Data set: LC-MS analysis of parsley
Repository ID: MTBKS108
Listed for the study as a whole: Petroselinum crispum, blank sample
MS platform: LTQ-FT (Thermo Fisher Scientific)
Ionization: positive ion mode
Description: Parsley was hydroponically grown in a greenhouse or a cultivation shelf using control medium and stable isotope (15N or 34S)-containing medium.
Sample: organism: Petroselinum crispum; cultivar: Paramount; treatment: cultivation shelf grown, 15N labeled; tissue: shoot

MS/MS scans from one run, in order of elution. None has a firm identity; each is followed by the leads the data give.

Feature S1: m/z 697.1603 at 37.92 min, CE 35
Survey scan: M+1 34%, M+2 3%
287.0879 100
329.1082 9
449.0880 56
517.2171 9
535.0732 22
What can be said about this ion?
Best ion formula, uncertain: C30H33O19+. A better scan would help confirm this.

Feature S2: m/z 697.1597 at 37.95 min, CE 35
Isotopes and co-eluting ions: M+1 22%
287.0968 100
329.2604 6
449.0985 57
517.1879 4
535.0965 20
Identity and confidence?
Ion C30H33O19+, likely [M]+ of C30H33O19; structure open. Likely class: Flavonoids. A better scan would help confirm this. (p = 0.80).
Annotated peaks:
287.0968: C9H19O10+

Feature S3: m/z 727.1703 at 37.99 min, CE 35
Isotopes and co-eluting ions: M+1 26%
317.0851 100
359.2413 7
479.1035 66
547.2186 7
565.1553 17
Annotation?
Candidate ion formulas, none certain: C25H36N4O19P+ (100% of fragment height).

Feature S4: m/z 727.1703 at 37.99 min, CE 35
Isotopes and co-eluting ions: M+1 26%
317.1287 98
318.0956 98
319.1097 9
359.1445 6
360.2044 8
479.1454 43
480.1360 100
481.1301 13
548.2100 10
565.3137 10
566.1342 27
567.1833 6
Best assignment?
Candidate ion formulas, none certain: C25H36N4O19P+ (93% of fragment height).

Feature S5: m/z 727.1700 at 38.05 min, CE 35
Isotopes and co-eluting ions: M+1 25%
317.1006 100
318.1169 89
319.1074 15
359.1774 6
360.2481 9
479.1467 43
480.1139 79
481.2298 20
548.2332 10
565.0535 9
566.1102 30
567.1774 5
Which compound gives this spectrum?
Candidate ion formulas, none certain: C25H36N4O19P+ (92% of fragment height).

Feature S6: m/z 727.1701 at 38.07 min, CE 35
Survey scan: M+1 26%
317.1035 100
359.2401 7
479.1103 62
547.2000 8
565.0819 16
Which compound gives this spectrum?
Candidate ion formulas, none certain: C25H36N4O19P+ (97% of fragment height).

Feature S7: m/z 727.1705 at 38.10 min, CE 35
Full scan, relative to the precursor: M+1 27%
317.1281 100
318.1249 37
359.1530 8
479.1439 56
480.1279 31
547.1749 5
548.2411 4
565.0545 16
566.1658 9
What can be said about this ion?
Candidate ion formulas, none certain: C23H41N2O20P2+ (96% of fragment height).

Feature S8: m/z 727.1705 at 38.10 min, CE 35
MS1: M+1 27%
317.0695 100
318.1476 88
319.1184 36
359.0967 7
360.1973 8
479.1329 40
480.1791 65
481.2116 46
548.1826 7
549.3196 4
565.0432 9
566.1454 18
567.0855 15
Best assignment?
Candidate ion formulas, none certain: C25H36N4O19P+ (96% of fragment height).

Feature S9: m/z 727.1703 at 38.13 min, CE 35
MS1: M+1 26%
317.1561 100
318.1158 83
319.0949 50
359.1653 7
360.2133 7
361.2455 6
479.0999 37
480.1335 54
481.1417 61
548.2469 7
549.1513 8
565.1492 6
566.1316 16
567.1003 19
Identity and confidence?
Candidate ion formulas, none certain: C25H36N4O19P+ (94% of fragment height).

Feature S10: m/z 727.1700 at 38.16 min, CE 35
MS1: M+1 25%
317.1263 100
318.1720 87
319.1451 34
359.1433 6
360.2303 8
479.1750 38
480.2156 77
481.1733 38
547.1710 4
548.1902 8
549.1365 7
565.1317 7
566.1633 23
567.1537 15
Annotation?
Candidate ion formulas, none certain: C25H36N4O19P+ (94% of fragment height).

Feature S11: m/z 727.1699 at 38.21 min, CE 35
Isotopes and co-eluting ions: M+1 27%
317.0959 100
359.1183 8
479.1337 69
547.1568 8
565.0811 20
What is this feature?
Candidate ion formulas, none certain: C25H36N4O19P+ (94% of fragment height).

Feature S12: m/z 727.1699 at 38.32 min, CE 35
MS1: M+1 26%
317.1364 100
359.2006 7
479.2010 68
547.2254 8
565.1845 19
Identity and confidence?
Candidate ion formulas, none certain: C23H41N2O20P2+ (96% of fragment height).

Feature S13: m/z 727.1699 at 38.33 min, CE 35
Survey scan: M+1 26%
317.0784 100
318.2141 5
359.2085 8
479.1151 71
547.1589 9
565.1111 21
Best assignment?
Candidate ion formulas, none certain: C25H36N4O19P+ (97% of fragment height).

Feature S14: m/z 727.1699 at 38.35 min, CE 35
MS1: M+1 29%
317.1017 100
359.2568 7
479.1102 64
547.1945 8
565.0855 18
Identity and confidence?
Candidate ion formulas, none certain: C25H36N4O19P+ (97% of fragment height).

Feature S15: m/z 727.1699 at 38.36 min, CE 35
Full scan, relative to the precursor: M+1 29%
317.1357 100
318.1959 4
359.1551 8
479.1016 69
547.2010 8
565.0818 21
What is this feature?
Candidate ion formulas, none certain: C25H36N4O19P+ (100% of fragment height).

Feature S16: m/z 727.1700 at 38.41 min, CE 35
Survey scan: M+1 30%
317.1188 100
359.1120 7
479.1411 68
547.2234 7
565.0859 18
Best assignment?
Candidate ion formulas, none certain: C25H36N4O19P+ (96% of fragment height).

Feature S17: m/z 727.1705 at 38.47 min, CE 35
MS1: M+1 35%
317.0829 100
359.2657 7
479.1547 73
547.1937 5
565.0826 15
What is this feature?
Candidate ion formulas, none certain: C25H36N4O19P+ (93% of fragment height).

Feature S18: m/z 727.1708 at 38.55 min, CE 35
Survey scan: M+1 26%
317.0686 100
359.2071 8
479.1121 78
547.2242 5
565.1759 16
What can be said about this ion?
Candidate ion formulas, none certain: C25H36N4O19P+ (92% of fragment height).

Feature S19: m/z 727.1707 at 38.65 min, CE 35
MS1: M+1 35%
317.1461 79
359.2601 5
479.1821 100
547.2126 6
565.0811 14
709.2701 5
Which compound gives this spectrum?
Candidate ion formulas, none certain: C25H36N4O19P+ (83% of fragment height).

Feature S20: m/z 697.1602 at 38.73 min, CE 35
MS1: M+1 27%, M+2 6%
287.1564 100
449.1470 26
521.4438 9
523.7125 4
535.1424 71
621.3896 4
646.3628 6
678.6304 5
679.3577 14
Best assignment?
Candidate ion formulas, none certain: C24H34N4O18P+ (50% of fragment height).

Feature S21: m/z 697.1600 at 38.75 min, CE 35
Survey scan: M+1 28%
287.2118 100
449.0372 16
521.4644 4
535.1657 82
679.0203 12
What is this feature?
Candidate ion formulas, none certain: C22H39N2O19P2+ (61% of fragment height).

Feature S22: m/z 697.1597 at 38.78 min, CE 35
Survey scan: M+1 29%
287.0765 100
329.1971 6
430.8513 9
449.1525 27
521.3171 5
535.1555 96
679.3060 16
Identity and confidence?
Candidate ion formulas, none certain: C24H34N4O18P+ (53% of fragment height).

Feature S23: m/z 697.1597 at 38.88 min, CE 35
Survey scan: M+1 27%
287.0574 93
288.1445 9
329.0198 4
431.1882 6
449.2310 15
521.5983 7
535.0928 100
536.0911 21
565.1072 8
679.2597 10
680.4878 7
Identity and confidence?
Candidate ion formulas, none certain: C24H34N4O18P+ (71% of fragment height).

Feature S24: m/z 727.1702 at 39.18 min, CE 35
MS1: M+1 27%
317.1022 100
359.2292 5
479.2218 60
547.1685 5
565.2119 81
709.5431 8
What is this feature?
Candidate ion formulas, none certain: C25H36N4O19P+ (69% of fragment height).

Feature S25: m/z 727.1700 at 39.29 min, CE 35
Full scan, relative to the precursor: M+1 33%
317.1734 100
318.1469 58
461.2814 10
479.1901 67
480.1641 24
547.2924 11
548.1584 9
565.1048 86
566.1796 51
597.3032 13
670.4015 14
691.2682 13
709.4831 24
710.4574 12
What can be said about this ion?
Candidate ion formulas, none certain: C31H35O20+ (54% of fragment height). If right, neutral C31H34O20, [M+H]+. Under C31H35O20+: fragments: 565.1048 C21H25O18+, 479.1901 C24H31O10+, 317.1734 C19H25O4+.

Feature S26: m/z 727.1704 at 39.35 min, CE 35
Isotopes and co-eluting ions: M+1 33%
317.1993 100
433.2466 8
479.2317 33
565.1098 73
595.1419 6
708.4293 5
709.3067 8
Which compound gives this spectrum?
Candidate ion formulas, none certain: C25H36N4O19P+ (68% of fragment height).

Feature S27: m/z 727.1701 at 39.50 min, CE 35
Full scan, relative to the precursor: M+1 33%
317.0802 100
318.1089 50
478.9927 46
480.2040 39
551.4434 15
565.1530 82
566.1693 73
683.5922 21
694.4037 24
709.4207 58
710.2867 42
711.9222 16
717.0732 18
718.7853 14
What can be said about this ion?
Candidate ion formulas, none certain: C24H40O23P+ (47% of fragment height).

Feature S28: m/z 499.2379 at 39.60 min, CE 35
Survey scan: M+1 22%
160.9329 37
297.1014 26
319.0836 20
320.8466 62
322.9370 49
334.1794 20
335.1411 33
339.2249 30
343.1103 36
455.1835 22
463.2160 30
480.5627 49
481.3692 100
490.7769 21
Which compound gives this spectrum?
Losses from the precursor: 2 H2O to 463.2160.

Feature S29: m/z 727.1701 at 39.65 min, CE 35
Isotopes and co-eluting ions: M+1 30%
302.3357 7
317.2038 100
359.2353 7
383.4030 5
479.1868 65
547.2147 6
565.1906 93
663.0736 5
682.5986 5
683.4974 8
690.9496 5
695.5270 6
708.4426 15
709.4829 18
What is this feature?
Candidate ion formulas, none certain: C24H40O23P+ (47% of fragment height); C25H36N4O19P+ (47% of fragment height).
